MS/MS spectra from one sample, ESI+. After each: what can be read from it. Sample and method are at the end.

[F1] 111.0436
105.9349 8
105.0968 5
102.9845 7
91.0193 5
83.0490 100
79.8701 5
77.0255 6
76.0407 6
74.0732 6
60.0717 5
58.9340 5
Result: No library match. Tentative formulas, best first: C6H7O2+ (score 0.13, explains 30%). Mass differences fit CO to 83.0490. RT 740 s.

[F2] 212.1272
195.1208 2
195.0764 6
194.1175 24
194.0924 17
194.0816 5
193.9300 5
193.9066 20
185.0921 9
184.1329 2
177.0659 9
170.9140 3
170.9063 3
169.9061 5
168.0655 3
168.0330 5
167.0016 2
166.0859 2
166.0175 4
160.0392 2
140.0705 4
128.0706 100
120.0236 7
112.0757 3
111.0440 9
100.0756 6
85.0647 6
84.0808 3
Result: Likely formula C11H17NO3 ([M+H]+, ion C11H18NO3+). Estimated probability 0.79. RT 742 s.
Peak assignments: 85.0647: C5H9O+; 100.0756: C5H10NO+; 111.0440: C6H7O2+; 128.0706: C6H10NO2+ (loss of C5H8O); 140.0705: C7H10NO2+ (loss of C4H8O); 194.1175: C11H16NO2+ (loss of H2O)

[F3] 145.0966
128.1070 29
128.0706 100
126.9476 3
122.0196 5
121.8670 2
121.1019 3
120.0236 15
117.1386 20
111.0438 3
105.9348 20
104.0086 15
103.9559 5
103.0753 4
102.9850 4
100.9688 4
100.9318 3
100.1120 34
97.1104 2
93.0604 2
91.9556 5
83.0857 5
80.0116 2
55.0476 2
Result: Best ion formula, uncertain: C6H13N2O2+. This spectrum alone may not be enough to confirm it. Some main peaks are unassigned, so the spectrum may be mixed. RT 744 s.

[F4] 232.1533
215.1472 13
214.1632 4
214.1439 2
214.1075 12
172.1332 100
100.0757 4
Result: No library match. Tentative formulas, best first: C11H22NO4+ (score 0.72, explains 59%). Top candidate: [M+H]+ of C11H21NO4. Mass differences fit C2H4O2 to 172.1332. RT 746 s.

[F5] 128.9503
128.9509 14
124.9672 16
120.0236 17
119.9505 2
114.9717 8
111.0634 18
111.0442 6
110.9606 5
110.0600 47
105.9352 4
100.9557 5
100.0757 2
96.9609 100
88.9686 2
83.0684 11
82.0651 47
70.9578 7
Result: Likely formula C2H2Cl2O2 ([M+H]+, ion C2H3Cl2O2+). Some main peaks are unassigned, so the spectrum may be mixed. RT 752 s.

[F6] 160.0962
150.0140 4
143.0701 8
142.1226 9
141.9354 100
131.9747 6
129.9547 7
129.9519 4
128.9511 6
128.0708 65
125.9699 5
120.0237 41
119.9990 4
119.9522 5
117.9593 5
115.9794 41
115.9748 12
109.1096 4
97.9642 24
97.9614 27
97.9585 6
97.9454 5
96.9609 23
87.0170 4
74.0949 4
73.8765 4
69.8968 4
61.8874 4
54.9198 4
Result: Best ion formula, uncertain: C7H14NO3+. Some main peaks are unassigned, so the spectrum may be mixed. RT 765 s.

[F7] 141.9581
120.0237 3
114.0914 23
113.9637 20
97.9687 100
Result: Reads as inorganic or metal-containing ion. Estimated probability 0.80. RT 767 s.

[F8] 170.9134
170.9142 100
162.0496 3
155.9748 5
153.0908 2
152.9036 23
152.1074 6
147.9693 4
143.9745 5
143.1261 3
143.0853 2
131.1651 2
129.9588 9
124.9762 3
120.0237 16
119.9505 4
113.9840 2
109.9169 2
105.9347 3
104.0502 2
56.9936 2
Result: Reads as inorganic or metal-containing ion. Estimated probability 0.80. RT 772 s.

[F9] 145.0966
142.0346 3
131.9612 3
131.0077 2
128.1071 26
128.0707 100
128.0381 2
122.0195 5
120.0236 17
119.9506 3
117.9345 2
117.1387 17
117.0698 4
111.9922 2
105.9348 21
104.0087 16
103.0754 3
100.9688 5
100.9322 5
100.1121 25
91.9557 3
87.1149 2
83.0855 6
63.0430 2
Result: Best ion formula, uncertain: C6H13N2O2+. This spectrum alone may not be enough to confirm it. Some main peaks are unassigned, so the spectrum may be mixed. RT 775 s.

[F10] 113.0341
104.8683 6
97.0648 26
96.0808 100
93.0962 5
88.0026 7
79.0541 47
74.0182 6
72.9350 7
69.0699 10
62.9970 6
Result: Best ion formula, uncertain: C4H5N2O2+. Some main peaks are unassigned, so the spectrum may be mixed. RT 781 s.

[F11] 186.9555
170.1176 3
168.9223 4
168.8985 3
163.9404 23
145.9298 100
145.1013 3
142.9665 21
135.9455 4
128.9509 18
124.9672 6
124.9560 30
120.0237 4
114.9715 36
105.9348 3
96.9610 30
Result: Reads as inorganic or metal-containing ion. Estimated probability 0.80. RT 788 s.

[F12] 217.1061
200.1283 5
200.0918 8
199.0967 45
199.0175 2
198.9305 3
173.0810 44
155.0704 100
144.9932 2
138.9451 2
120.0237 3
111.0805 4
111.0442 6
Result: Best ion formula, uncertain: C10H17O5+. This spectrum alone may not be enough to confirm it. Estimated probability 0.70. RT 793 s.
Peak assignments: 111.0442: C6H7O2+; 111.0805: C7H11O+; 155.0704: C8H11O3+ (loss of C2H6O2); 173.0810: C8H13O4+ (loss of C2H4O); 199.0967: C10H15O4+ (loss of H2O)
Structure candidates, most likely first: bis(2-hydroxyethyl) hexanedioate, O=C(CCCCC(=O)OCCO)OCCO as [M+H-H2O]+ 0.09; Lactone G (AA-DEG), O=C1CCCCC(=O)OCCOCCO1 as [M+H]+ 0.09; 6-[2-(2-hydroxyethoxy)ethoxy]-6-oxohexanoic acid, O=C(O)CCCCC(=O)OCCOCCO as [M+H-H2O]+ 0.06; other 0.76

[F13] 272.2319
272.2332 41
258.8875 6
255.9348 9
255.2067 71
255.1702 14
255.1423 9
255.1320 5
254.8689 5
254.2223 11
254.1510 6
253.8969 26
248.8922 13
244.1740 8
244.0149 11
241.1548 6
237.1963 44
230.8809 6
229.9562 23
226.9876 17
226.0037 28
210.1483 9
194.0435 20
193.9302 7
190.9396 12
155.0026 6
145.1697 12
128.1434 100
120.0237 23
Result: Best ion formula, uncertain: C14H30N3O2+. This spectrum alone may not be enough to confirm it. Estimated probability 0.57. RT 807 s.
Peak assignments: 128.1434: C8H18N+; 145.1697: C8H21N2+; 237.1963: C14H25N2O+ (loss of H2O + NH3); 254.2223: C14H28N3O+ (loss of H2O); 255.2067: C14H27N2O2+ (loss of NH3); 272.2332: precursor

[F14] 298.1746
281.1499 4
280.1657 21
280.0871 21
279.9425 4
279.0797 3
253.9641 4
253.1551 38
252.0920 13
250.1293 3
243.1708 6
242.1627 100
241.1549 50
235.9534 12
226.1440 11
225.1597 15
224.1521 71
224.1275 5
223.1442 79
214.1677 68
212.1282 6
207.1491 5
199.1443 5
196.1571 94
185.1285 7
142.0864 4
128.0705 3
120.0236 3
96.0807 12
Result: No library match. Tentative formulas, best first: C14H24N3O4+ (score 0.84, explains 88%). Top candidate: [M+H]+ of C14H23N3O4. Under C14H24N3O4+: fragments: 280.1657 C14H22N3O3+, 253.1551 C13H21N2O3+, 243.1708 C12H23N2O3+, 241.1549 C12H21N2O3+, 226.1440 C12H20NO3+, 225.1597 C12H21N2O2+, 224.1275 C12H18NO3+, 223.1442 C12H19N2O2+, 212.1282 C11H18NO3+, 207.1491 C12H19N2O+, 199.1443 C10H19N2O2+, 185.1285 C9H17N2O2+, 142.0864 C7H12NO2+, 96.0807 C6H10N+. Mass differences fit H2O to 280.1657, C2H5NO2 to 223.1442. RT 829 s.

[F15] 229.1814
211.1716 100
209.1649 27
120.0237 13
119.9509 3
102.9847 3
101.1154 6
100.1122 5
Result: Best ion formula, uncertain: C12H23N2O2+. What was isolated is the M+2 isotope of that ion. RT 830 s.

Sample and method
Source given for the study: environmental samples
Mass spectrometer: LTQ Orbitrap Velos Pro
This injection: time: day 0; microcosm type: abiotic; material: stream water; setting: Alex Branch stream; health: hydraulic fracturing impacted; treatment: DBNPA biocide
Dataset: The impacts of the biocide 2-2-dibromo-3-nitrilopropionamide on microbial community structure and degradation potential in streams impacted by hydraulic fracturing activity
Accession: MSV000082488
